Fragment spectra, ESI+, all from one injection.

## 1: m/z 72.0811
54.0344;30
55.0184;35
55.0548;115 (C4H7+ (NH3 lost))
56.0500;128 (C3H6N+ (CH4 lost))
57.0578;45
58.0296;6
70.0660;7
72.0811;999 (precursor)
-> C4H10N+; most likely C4H9N as [M+H]+. No structure assigned. Estimated probability 0.91. Eluted at 5.8 min.
Candidates for C4H9N [M+H]+, with the chance of each: Pyrrolidine, C1CCNC1: 0.43; 3-Buten-1-amine, C=CCCN: 0.08; cyclopropyl(methanidyl)azanium, [CH2-][NH2+]C1CC1: 0.03; something else: 0.46

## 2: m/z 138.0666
55.0421;42
56.0500;307 (C3H6N+ (C3H2N2O lost))
57.0452;52 (C2H5N2+ (C4H3NO lost))
58.0292;110 (C2H4NO+ (C4H4N2 lost))
68.0497;53 (C4H6N+ (C2H2N2O lost))
69.0451;131 (C3H5N2+ (C3H3NO lost))
70.0654;62 (C4H8N+ (C2N2O lost))
71.0606;47 (C3H7N2+ (C3HNO lost))
81.0449;85 (C4H5N2+ (C2H3NO lost))
83.0604;65 (C4H7N2+ (C2HNO lost))
94.0651;42
95.0604;148 (C5H7N2+ (HNCO lost))
96.0556;223 (C4H6N3+ (C2H2O lost))
96.0807;57
97.0398;51 (C4H5N2O+ (C2H3N lost))
97.0637;92
97.0761;278
98.0477;49
98.0713;999
99.0553;186 (C4H7N2O+ (C2HN lost))
110.0715;61 (C5H8N3+ (CO lost))
111.0554;228 (C5H7N2O+ (HCN lost))
111.0917;55
113.9637;47
116.9720;236
121.0762;119
122.0714;654
138.0665;177 (precursor)
-> Tentative composition C6H8N3O+. Estimated probability 0.74. Eluted at 5.8 min.

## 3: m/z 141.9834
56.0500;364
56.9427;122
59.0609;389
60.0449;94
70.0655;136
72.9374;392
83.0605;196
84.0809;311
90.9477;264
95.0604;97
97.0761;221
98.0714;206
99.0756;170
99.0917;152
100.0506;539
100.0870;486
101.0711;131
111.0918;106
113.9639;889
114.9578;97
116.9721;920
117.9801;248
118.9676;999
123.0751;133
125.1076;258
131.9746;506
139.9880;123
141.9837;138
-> No confident match or formula. Eluted at 5.9 min.

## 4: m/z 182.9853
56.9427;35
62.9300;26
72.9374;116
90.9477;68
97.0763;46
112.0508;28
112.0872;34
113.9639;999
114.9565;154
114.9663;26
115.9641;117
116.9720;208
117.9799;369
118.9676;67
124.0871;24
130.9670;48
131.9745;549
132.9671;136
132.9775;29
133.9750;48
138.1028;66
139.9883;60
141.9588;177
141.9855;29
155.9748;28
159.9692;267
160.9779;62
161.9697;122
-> Reads as inorganic or metal-containing ion. Estimated probability 0.80. Eluted at 5.9 min.

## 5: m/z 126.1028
56.0500;73 (C3H6N+ (C3H6N2 lost))
58.0656;180 (C3H8N+ (C3H4N2 lost))
59.0609;383 (C2H7N2+ (C4H5N lost))
68.0499;384 (C4H6N+ (C2H6N2 lost))
70.0655;490 (C4H8N+ (C2H4N2 lost))
81.0449;100 (C4H5N2+ (C2H7N lost))
82.0653;164 (C5H8N+ (CH4N2 lost))
83.0605;314 (C4H7N2+ (C2H5N lost))
84.0558;151 (C3H6N3+ (C3H6 lost))
84.0639;51
84.0684;31
84.0809;170 (C5H10N+ (CH2N2 lost))
85.0398;61
85.0762;711 (C4H9N2+ (C2H3N lost))
86.0602;58
86.0840;152
96.0808;54
97.0761;102 (C5H9N2+ (CH3N lost))
98.0714;35
99.0554;73
99.0918;58 (C5H11N2+ (HCN lost))
108.0810;34
109.0762;498 (C6H9N2+ (NH3 lost))
110.0796;35
110.0963;33
111.0918;902
116.9720;28
126.1028;999 (precursor)
-> Ion formula C6H12N3+; adduct and structure open. Estimated probability 1.00. Eluted at 5.9 min.

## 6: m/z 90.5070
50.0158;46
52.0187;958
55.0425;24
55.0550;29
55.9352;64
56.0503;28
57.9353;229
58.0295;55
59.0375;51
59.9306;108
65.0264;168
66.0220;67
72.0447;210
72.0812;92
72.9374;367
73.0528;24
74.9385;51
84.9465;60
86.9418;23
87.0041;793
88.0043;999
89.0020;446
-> Unassigned. Eluted at 5.9 min.

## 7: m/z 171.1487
55.0551;58 (C4H7+)
56.0504;64 (C3H6N+)
59.0608;181 (C2H7N2+)
60.0453;50 (C2H6NO+)
70.0660;73 (C4H8N+)
72.0447;598 (C3H6NO+ (C6H13N lost))
72.0817;60 (C4H10N+ (C5H9NO lost))
83.0605;95 (C4H7N2+ (C5H12O lost))
83.0857;160 (C6H11+ (C3H8N2O lost))
85.0762;90 (C4H9N2+ (C5H10O lost))
89.0710;858 (C3H9N2O+ (C6H10 lost))
91.0292;176
97.0768;47 (C5H9N2+ (C4H10O lost))
98.0715;128
101.0718;53 (C4H9N2O+ (C5H10 lost))
110.0726;72
111.0918;148 (C6H11N2+ (C3H8O lost))
112.0882;88
113.1075;235 (C6H13N2+ (C3H6O lost))
124.0872;128
126.1029;226
130.0417;51
132.0560;223
133.0653;65
146.0715;106
150.0684;59
154.1340;186
171.1492;999 (precursor)
-> [M+H]+ of C9H18N2O; best candidate, uncertain: 3-Cyclohexyl-1,1-dimethylurea, CN(C)C(=O)NC1CCCCC1. Estimated probability 0.63. Eluted at 5.9 min.
Candidates for C9H18N2O [M+H]+, with the chance of each: 3-Cyclohexyl-1,1-dimethylurea, CN(C)C(=O)NC1CCCCC1: 0.63; something else: 0.37

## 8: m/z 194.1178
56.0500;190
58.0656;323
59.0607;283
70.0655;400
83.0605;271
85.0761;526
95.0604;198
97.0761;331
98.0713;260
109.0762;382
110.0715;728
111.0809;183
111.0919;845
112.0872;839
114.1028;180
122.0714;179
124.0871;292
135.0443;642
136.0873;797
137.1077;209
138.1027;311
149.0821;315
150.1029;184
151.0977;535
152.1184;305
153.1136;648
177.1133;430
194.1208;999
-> Precursor loses C3H9N to 135.0443. Small ions: 137.1077 C8H13N2+, 85.0761 C4H9N2+, 70.0655 C4H8N+, 59.0607 C2H7N2+, 58.0656 C3H8N+, 56.0500 C3H6N+. Eluted at 5.9 min.

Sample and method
Organism: Mus musculus
Mass spectrometer: Q-Exactive
Study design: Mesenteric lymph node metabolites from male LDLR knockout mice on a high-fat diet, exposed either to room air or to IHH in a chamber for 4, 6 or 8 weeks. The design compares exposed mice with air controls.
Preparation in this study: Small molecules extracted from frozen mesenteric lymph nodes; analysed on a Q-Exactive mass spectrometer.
Medium: high-fat diet
Genotype: LDLR knockout
Material: mesenteric lymph node
Dataset: Mouse Mesenteric Lymph Node Metabolites
